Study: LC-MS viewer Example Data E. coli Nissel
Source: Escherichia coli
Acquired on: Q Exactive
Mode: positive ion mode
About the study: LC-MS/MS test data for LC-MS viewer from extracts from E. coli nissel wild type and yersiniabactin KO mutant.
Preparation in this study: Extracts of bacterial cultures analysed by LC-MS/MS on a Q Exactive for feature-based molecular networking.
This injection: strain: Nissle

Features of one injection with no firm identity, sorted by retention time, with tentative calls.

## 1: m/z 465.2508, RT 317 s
Big peaks: 120.0807 [C8H10N+] 86.0965 [C5H12N+] 233.1650 [C14H21N2O+] 188.0705 [C11H10NO2+] 224.0554 141.1022 [C7H13N2O+] | Mid-size peaks: 159.0919 [C10H11N2+] 261.1595 [C15H21N2O2+] 205.0974 [C11H13N2O2+] 300.1715 [C17H22N3O2+] 272.1754 [C16H22N3O+] 335.1390 [C20H19N2O3+] | Small peaks: 146.0597 [C9H8NO+] 137.0233 [C7H5O3+] 187.0864 [C11H11N2O+] 196.0600 [C9H10NO4+] 144.0809 [C10H10N+] 132.0809 [C9H10N+] 113.1075 [C6H13N2+] 130.0650 [C9H8N+] 352.1658 [C20H22N3O3+] 178.0489 318.1808 [C17H24N3O3+] 351.6794 158.0986
Annotation?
Likely formula C26H32N4O4 ([M+H]+, ion C26H33N4O4+). A better scan would help confirm this. Estimated probability 0.80.
Candidates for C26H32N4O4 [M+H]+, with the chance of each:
CCC(C)C(N)C(=O)NC(Cc1c[nH]c2ccccc12)C(=O)NC(Cc1ccccc1)C(=O)O (0.38)
CC(C)CC(N)C(=O)NC(Cc1c[nH]c2ccccc12)C(=O)NC(Cc1ccccc1)C(=O)O (0.03)
other (0.59)

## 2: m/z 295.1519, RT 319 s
Big peaks: 295.1515 [C14H24NaO5+ (precursor)] 237.1101 [C11H18NaO4+ (C3H6O lost)] | Mid-size peaks: 90.9768 123.0415 [C5H8NaO2+] 195.0987 [C9H16NaO3+] 179.0685 [C8H12NaO3+] 158.9641 207.0989 [C10H16NaO3+ (C4H8O2 lost)] 177.0884 [C9H14NaO2+] | Small peaks: 209.0782 [C9H14NaO4+ (C5H10O lost)] 123.0803 [C8H11O+] 235.1309 [C12H20NaO3+ (C2H4O2 lost)] 181.0829 [C8H14NaO3+] 203.1050 [C11H16NaO2+ (C3H8O3 lost)] 223.0954 86.0965 139.1661 234.9132 170.8090
Identity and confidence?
Ion formula probably C14H24NaO5+. Estimated probability 0.58.

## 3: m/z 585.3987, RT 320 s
Big peaks: 86.0965 [C5H12N+] 228.1344 [C10H18N3O3+] 313.2230 [C15H29N4O3+] 341.2185 [C16H29N4O4+] | Mid-size peaks: 171.1128 [C8H15N2O2+] 426.3075 [C21H40N5O4+] 143.1183 [C7H15N2O+] 454.3028 [C22H40N5O5+] 296.1964 [C15H26N3O3+] 200.1391 [C9H18N3O2+] 199.1802 [C11H23N2O+] | Small peaks: 239.1750 [C13H23N2O2+] 245.1860 [C12H25N2O3+] 409.2811 [C21H37N4O4+] 183.1130 [C9H15N2O2+] 227.1753 [C12H23N2O2+] 381.2855 585.4046 154.1586 211.1803 120.0807 576.6652 136.0446 267.2413 132.1021 88.0692
What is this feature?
Likely formula C28H52N6O7 ([M+H]+, ion C28H53N6O7+). A better scan would help confirm this. Estimated probability 0.86.

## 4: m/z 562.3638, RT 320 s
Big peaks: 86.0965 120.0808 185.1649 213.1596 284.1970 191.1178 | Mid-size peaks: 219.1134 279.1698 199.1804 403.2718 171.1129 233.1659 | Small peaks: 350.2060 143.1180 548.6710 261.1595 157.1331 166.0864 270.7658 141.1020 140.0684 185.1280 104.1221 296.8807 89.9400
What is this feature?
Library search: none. Candidate ion formulas, none certain: C34H48N3O4+, score 0.36. By mass alone: 171.1129 C8H15N2O2+, 143.1180 C7H15N2O+, 120.0808 C8H10N+, 86.0965 C5H12N+. Possible markers: 120.0808 (phenylalanine immonium), 86.0965 (leucine or isoleucine immonium).

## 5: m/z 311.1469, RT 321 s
Big peaks: 311.1462 [C14H24NaO6+ (precursor)] 123.0416 [C5H8NaO2+] 237.1096 [C11H18NaO4+ (C3H6O2 lost)] 181.0834 [C8H14NaO3+] | Mid-size peaks: 137.0572 [C6H10NaO2+] 121.0624 [C6H10NaO+] 179.0680 [C8H12NaO3+] 193.0827 [C9H14NaO3+] | Small peaks: 80.0235 123.0807 [C8H11O+] 223.0943 [C10H16NaO4+ (C4H8O2 lost)] 95.0466 [C4H8NaO+] 165.0522 [C7H10NaO3+] 195.0999 [C9H16NaO3+] 138.0651 253.1415 [C12H22NaO4+ (C2H2O2 lost)] 97.0645 [C6H9O+] 164.0802 277.7037 251.1214 163.0745 [C10H11O2+] 98.8956
What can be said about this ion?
Likely formula C14H24O6 ([M+Na]+, ion C14H24NaO6+). A better scan would help confirm this. Estimated probability 0.76.

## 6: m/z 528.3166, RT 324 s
Big peaks: 86.0965 [C5H12N+] 183.1493 [C10H19N2O+] 159.0918 [C10H11N2+] 528.3172 [C28H42N5O5+ (precursor)] 211.1440 [C11H19N2O2+] | Mid-size peaks: 284.1961 [C14H26N3O3+] 301.1545 [C17H21N2O3+] 318.1812 [C17H24N3O3+] 256.1446 [C15H18N3O+] 245.1854 [C12H25N2O3+] 397.2225 [C22H29N4O3+] 170.0602 [C11H8NO+] 284.1396 [C16H18N3O2+] 125.0711 [C6H9N2O+] 415.2328 [C22H31N4O4+] 199.1800 [C11H23N2O+] 130.0651 [C9H8N+] 171.1125 [C8H15N2O2+] 369.2861 [C19H37N4O3+] | Small peaks: 397.2807 [C20H37N4O4+] 132.0808 [C9H10N+] 239.1759 [C13H23N2O2+] 342.2401 227.1751 [C12H23N2O2+] 239.1178 [C15H15N2O+] 144.0806 [C10H10N+] 352.2014 [C21H26N3O2+] 198.1280 [C14H16N+]
Which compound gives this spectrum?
Likely formula C28H41N5O5 ([M+H]+, ion C28H42N5O5+). A better scan would help confirm this. Estimated probability 0.84.

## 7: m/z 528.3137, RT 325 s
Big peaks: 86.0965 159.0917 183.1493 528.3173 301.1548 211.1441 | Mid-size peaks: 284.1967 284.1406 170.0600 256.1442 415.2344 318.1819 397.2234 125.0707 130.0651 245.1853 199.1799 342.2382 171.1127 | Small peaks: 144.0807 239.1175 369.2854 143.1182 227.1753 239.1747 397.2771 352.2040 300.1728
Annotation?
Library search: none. No formula scored well. By mass alone: 171.1127 C8H15N2O2+, 159.0917 C10H11N2+, 144.0807 C10H10N+, 143.1182 C7H15N2O+, 130.0651 C9H8N+, 86.0965 C5H12N+. Possible markers: 159.0917 (tryptophan immonium), 130.0651 (indole methylene), 86.0965 (leucine or isoleucine immonium).

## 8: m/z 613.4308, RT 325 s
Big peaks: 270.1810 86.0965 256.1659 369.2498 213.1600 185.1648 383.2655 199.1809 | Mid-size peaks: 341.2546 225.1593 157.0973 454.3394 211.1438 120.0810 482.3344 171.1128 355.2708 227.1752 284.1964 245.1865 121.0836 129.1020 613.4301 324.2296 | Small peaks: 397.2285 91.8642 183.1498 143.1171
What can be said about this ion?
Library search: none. No formula scored well. By mass alone: 171.1128 C8H15N2O2+, 157.0973 C7H13N2O2+, 120.0810 C8H10N+, 86.0965 C5H12N+. Possible markers: 120.0810 (phenylalanine immonium), 86.0965 (leucine or isoleucine immonium).

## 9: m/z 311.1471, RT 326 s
Big peaks: 311.1465 [C14H24NaO6+ (precursor)] 123.0416 [C5H8NaO2+] 237.1097 [C11H18NaO4+ (C3H6O2 lost)] 181.0835 [C8H14NaO3+] | Mid-size peaks: 137.0572 [C6H10NaO2+] 251.1264 [C12H20NaO4+ (C2H4O2 lost)] 121.0625 [C6H10NaO+] 179.0681 [C8H12NaO3+] 253.1035 193.0830 [C9H14NaO3+] | Small peaks: 153.0537 [C8H9O3+] 165.0528 [C7H10NaO3+] 164.0821 138.0649 242.8642 252.1094 128.0228 123.1300 178.1210 123.0812 [C8H11O+] 190.0314 97.0653 [C6H9O+] 86.0969
What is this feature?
Likely formula C14H24O6 ([M+Na]+, ion C14H24NaO6+). A better scan would help confirm this. Estimated probability 0.81.

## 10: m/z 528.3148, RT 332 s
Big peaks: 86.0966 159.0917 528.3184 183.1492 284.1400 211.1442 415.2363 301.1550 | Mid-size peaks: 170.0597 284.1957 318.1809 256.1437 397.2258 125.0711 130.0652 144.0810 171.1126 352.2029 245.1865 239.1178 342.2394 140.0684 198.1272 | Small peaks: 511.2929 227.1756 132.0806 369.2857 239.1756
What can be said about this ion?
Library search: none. No formula scored well. By mass alone: 159.0917 C10H11N2+, 144.0810 C10H10N+, 132.0806 C9H10N+, 130.0652 C9H8N+, 125.0711 C6H9N2O+, 86.0966 C5H12N+. Possible markers: 159.0917 (tryptophan immonium), 130.0652 (indole methylene), 86.0966 (leucine or isoleucine immonium).

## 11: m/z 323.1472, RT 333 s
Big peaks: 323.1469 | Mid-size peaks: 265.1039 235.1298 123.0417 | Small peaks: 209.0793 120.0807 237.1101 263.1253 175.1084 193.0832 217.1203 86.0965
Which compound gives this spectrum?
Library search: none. No formula scored well. Mass differences fit C2H4O2 to 263.1253. By mass alone: 120.0807 C8H10N+, 86.0965 C5H12N+. Possible markers: 120.0807 (phenylalanine immonium), 86.0965 (leucine or isoleucine immonium).

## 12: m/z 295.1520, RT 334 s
Big peaks: 295.1516 [C14H24NaO5+ (precursor)] 237.1099 [C11H18NaO4+ (C3H6O lost)] 90.9767 123.0415 [C5H8NaO2+] | Mid-size peaks: 179.0678 [C8H12NaO3+] 195.0993 [C9H16NaO3+] 158.9642 123.0799 [C8H11O+] 165.0888 [C8H14NaO2+] 181.0834 [C8H14NaO3+] 209.0779 [C9H14NaO4+ (C5H10O lost)] | Small peaks: 235.1306 [C12H20NaO3+ (C2H4O2 lost)] 177.0890 [C9H14NaO2+] 277.0623 137.0572 [C6H10NaO2+] 207.0976 99.0437 [C5H7O2+] 120.8816 120.0802 193.0661 100.9025
What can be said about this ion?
Ion formula probably C14H24NaO5+. Estimated probability 0.58.

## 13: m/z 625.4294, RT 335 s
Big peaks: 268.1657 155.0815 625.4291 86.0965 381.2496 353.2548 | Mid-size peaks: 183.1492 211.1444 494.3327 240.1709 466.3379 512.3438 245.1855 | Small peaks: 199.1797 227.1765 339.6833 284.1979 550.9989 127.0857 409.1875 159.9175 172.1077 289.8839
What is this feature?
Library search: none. No formula scored well. By mass alone: 155.0815 C7H11N2O2+, 86.0965 C5H12N+. Possible markers: 86.0965 (leucine or isoleucine immonium).

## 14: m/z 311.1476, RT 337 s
Big peaks: 311.1463 [C14H24NaO6+ (precursor)] 123.0415 [C5H8NaO2+] 237.1097 [C11H18NaO4+ (C3H6O2 lost)] 181.0837 [C8H14NaO3+] | Mid-size peaks: 137.0574 [C6H10NaO2+] 179.0679 [C8H12NaO3+] 193.0837 [C9H14NaO3+] 195.0987 [C9H16NaO3+] 121.0623 [C6H10NaO+] 123.0805 [C8H11O+] | Small peaks: 251.1250 [C12H20NaO4+ (C2H4O2 lost)] 253.1041 [C11H18NaO5+ (C3H6O lost)] 253.1404 [C12H22NaO4+ (C2H2O2 lost)] 223.0940 [C10H16NaO4+ (C4H8O2 lost)] 126.1274 95.0853 [C7H11+] 97.0649 [C6H9O+] 86.0967 254.2115 163.0736 [C8H12NaO2+] 194.1169 87.9671 271.3026 138.0656
What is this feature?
Likely formula C14H24O6 ([M+Na]+, ion C14H24NaO6+). Estimated probability 0.84.

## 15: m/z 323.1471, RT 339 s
Big peaks: 323.1466 [C15H24NaO6+ (precursor)] | Mid-size peaks: 265.1047 [C12H18NaO5+ (C3H6O lost)] 235.1304 [C12H20NaO3+ (C3H4O3 lost)] 209.0781 [C9H14NaO4+] 263.1254 [C13H20NaO4+ (C2H4O2 lost)] 175.1095 [C10H16NaO+] | Small peaks: 237.1098 [C11H18NaO4+ (C4H6O2 lost)] 123.0419 [C5H8NaO2+] 217.1201 [C12H18NaO2+] 177.0894 [C9H14NaO2+] 157.9193 179.0679 [C8H12NaO3+] 191.0680 [C9H12NaO3+] 111.0051 [C3H4NaO3+] 90.0967 245.1163 [C15H17O3+ (H7NaO3 lost)] 106.9498 88.8848
Identity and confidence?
Likely formula C15H24O6 ([M+Na]+, ion C15H24NaO6+). Estimated probability 0.88.

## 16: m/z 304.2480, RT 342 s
Big peaks: 304.2484 [C16H34NO4+ (precursor)] | Mid-size peaks: 183.1743 [C12H23O+] 113.0961 [C7H13O+] 256.2269 [C15H30NO2+ (CH4O2 lost)] 85.1013 [C6H13+] | Small peaks: 122.0809 [C4H12NO3+] 95.0855 [C7H11+] 99.0439 [C5H7O2+] 88.0756 [C4H10NO+] 113.0597 [C6H9O2+] 97.0645 [C6H9O+] 101.0597 [C5H9O2+] 109.0649 [C7H9O+] 81.0704 [C6H9+] 85.0650 [C5H9O+] 109.1012 [C8H13+] 123.0804 [C8H11O+] 174.9775 287.1491 99.0807 118.0864 248.7678 153.1286 123.1166 111.0807
Which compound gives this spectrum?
Ion formula probably C16H34NO4+. Estimated probability 0.67.

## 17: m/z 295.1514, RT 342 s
Big peaks: 295.1517 [C14H24NaO5+ (precursor)] 237.1097 [C11H18NaO4+ (C3H6O lost)] 90.9767 | Mid-size peaks: 195.0986 [C9H16NaO3+] 158.9644 179.0680 [C8H12NaO3+] 123.0415 [C5H8NaO2+] | Small peaks: 123.0800 [C8H11O+] 137.0573 [C6H10NaO2+] 221.1141 [C11H18NaO3+ (C3H6O2 lost)] 209.0775 [C9H14NaO4+ (C5H10O lost)] 207.0994 [C10H16NaO3+ (C4H8O2 lost)] 181.0840 [C8H14NaO3+] 177.0885 [C9H14NaO2+] 99.0443 [C5H7O2+] 235.1320 [C14H19O3+ (H5NaO2 lost)]
Best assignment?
Ion formula probably C14H24NaO5+. Estimated probability 0.58.

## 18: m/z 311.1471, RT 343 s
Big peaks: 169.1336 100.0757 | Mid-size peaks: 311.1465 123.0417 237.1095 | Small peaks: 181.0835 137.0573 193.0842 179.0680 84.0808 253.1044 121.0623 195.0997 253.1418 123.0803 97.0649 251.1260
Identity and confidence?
Ion formula probably C14H24NaO6+. A better scan would help confirm this. Some main peaks are unassigned, so the spectrum may be mixed.

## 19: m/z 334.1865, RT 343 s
Big peaks: 97.0649 [C6H9O+] 113.0596 [C6H9O2+] 95.0856 [C7H11+] 101.0596 [C5H9O2+] 131.0701 [C6H11O3+] 109.0648 [C7H9O+] | Mid-size peaks: 115.0755 [C6H11O2+] 99.0442 [C5H7O2+] 123.0808 [C8H11O+] 169.0856 [C9H13O3+] 111.0804 [C7H11O+] 93.0699 [C7H9+] 81.0699 [C6H9+] 155.1063 [C9H15O2+] 139.0752 [C8H11O2+] 141.0913 [C8H13O2+] 79.0542 [C6H7+] 137.0960 [C9H13O+] 125.0597 [C7H9O2+] 149.0592 [C9H9O2+] 151.1465 85.0651 [C5H9O+] 99.0805 [C6H11O+] | Small peaks: 95.0493 [C6H7O+] 108.8633 121.0654 [C8H9O+] 121.1010 [C9H13+] 127.0754 [C7H11O2+]
Best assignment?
Likely formula C15H24O7 ([M+NH4]+, ion C15H28NO7+). Estimated probability 0.87.
Candidates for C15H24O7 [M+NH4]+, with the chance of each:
CC1(C)OCC(C2OC(C)(C)OC2C2OC(C)(C)OC2=O)O1 (0.10)
other (0.90)
